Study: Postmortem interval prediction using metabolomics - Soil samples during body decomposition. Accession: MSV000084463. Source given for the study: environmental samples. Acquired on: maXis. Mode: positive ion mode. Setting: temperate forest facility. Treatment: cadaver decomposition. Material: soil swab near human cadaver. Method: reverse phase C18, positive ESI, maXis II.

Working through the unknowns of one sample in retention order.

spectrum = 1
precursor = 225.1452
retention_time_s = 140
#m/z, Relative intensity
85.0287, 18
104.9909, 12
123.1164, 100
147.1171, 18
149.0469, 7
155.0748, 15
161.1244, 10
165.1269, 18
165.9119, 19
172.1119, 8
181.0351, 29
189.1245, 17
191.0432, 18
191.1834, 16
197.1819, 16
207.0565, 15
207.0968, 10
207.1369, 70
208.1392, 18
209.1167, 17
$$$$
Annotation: Ion formula probably C13H21O3+. This scan alone may not settle the call. Confidence 0.88.
Assigned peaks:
209.1167: C12H17O3+
207.1369: C13H19O2+
165.1269: C11H17O+
147.1171: C11H15+
123.1164: C9H15+
85.0287: C4H5O2+

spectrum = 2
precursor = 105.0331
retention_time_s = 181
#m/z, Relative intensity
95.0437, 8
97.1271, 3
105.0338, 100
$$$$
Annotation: Ion formula probably C7H5O+. May be an in-source fragment.

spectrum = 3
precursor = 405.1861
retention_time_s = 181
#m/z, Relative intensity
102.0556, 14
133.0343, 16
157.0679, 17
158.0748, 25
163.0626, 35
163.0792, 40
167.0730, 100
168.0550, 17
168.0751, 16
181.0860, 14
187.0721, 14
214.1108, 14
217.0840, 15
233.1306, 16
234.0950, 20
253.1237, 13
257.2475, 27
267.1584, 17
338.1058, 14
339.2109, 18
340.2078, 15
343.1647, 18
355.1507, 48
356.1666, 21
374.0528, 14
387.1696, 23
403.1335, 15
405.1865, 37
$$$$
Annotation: Ion formula probably C22H29O7+. This scan alone may not settle the call. Much of the strong signal is not assigned to this ion.
